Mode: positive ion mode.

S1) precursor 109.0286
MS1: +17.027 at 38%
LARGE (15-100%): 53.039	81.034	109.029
C6H5O2+; most likely C6H4O2 as [M+H]+. No structure assigned. Elutes at 9.5 min. Collision energy 30.
Peak formulas, by exact mass: 109.029 = C6H5O2+ (precursor) | 81.034 = C5H5O+ | 53.039 = C4H5+
Candidates for C6H4O2 [M+H]+, with the chance of each: 1,4-benzoquinone, O=C1C=CC(=O)C=C1: 0.21 | 1,2-Benzoquinone, O=C1C=CC=CC1=O: 0.03 | none of these: 0.76

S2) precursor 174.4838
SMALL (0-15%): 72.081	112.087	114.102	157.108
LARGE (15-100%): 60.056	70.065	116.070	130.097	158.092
Unassigned. Elutes at 9.5 min. Collision energy 30.

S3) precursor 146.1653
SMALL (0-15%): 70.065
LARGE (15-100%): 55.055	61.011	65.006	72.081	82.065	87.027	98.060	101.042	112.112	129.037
[M+H]+ of C7H19N3; probably spermidine, NCCCCNCCCN or a near isomer. Much of the strong signal is not assigned to this ion. The spectrum may be mixed. Elutes at 9.6 min. Collision energy 30.

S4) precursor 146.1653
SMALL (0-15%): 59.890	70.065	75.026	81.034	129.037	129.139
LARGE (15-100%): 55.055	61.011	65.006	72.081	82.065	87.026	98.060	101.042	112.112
[M+H]+ of C7H19N3; probably spermidine, NCCCCNCCCN or a near isomer. Much of the strong signal is not assigned to this ion. The spectrum may be mixed. Elutes at 9.5 min. Collision energy 30.

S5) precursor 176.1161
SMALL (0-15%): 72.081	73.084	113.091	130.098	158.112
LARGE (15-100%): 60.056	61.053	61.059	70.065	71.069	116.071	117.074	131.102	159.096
Small ions: 130.098 C5H12N3O+, 116.071 C5H10NO2+, 70.065 C4H8N+. The spectrum may be mixed. Elutes at 9.4 min. Collision energy 30.

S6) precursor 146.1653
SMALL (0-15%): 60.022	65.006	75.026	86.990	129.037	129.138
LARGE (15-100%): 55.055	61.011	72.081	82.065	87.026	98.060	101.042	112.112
[M+H]+ of C7H19N3; probably spermidine, NCCCCNCCCN or a near isomer. Much of the strong signal is not assigned to this ion. The spectrum may be mixed. Elutes at 9.5 min. Collision energy 30.

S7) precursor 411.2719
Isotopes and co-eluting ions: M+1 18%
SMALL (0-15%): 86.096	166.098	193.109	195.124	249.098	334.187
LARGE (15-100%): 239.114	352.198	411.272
Best ion formula, uncertain: C19H35N6O4+. Elutes at 9.6 min. Collision energy 30.
Peak formulas, by exact mass: 411.272 = C19H35N6O4+ (precursor) | 352.198 = C16H26N5O4+ | 334.187 = C16H24N5O3+ | 239.114 = C10H15N4O3+ | 195.124 = C9H15N4O+ | 193.109 = C9H13N4O+ | 166.098 = C8H12N3O+ | 86.096 = C5H12N+

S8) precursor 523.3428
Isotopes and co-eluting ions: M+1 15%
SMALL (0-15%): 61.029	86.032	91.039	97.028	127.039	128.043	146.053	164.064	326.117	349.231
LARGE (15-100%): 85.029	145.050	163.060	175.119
Small ions: 163.060 C6H11O5+, 145.050 C6H9O4+, 127.039 C6H7O3+, 97.028 C5H5O2+, 91.039 C3H7O3+, 85.029 C4H5O2+. Elutes at 9.5 min. Collision energy 30.

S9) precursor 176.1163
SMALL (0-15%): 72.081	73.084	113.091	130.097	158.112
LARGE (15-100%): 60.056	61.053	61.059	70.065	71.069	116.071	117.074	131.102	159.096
Small ions: 116.071 C5H10NO2+, 70.065 C4H8N+. The spectrum may be mixed. Elutes at 9.5 min. Collision energy 30.

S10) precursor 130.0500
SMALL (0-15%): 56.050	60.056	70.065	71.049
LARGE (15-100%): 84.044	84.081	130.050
Ion formula C5H8NO3+; adduct and structure open. Possibly formed in the source. The spectrum may be mixed. Elutes at 9.6 min. Collision energy 30.

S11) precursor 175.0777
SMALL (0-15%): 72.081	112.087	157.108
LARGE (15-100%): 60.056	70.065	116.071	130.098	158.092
Small ions: 130.098 C5H12N3O+, 112.087 C5H10N3+. The spectrum may be mixed. Elutes at 9.5 min. Collision energy 30.

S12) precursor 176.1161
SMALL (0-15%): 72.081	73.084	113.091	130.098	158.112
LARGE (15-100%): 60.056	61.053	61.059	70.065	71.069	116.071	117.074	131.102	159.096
Small ions: 130.098 C5H12N3O+, 116.071 C5H10NO2+, 70.065 C4H8N+. The spectrum may be mixed. Elutes at 9.5 min. Collision energy 30.

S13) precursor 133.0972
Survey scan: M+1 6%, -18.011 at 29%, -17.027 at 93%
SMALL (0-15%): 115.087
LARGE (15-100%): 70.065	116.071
[M+H]+ of C5H12N2O2, probably Ornithine, NCCCC(N)C(=O)O. Class: Carboxylic acids and derivatives. Elutes at 9.5 min. Collision energy 30.
Peak formulas, by exact mass: 116.071 = C5H10NO2+ | 115.087 = C5H11N2O+ | 70.065 = C4H8N+
Candidates for C5H12N2O2 [M+H]+, with the chance of each: Ornithine, NCCCC(N)C(=O)O: 0.83 | none of these: 0.17

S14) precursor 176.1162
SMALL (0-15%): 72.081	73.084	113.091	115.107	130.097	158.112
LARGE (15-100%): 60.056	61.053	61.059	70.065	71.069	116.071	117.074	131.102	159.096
Small ions: 130.097 C5H12N3O+, 116.071 C5H10NO2+, 70.065 C4H8N+. The spectrum may be mixed. Elutes at 9.6 min. Collision energy 30.

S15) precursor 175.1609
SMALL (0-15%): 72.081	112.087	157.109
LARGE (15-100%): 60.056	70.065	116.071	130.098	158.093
Not annotated. The spectrum may be mixed. Elutes at 9.5 min. Collision energy 30.

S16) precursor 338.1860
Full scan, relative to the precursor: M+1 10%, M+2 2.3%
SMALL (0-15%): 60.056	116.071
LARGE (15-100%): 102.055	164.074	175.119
Small ions: 116.071 C5H10NO2+, 102.055 C4H8NO2+. Elutes at 9.4 min. Collision energy 30.

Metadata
Organism: Arabidopsis thaliana
Acquired on: Thermo Q Exactive HF hybrid Orbitrap
Sample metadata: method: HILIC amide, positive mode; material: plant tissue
Project: Arabidopsis Nit1 knockout metabolomics
Accession: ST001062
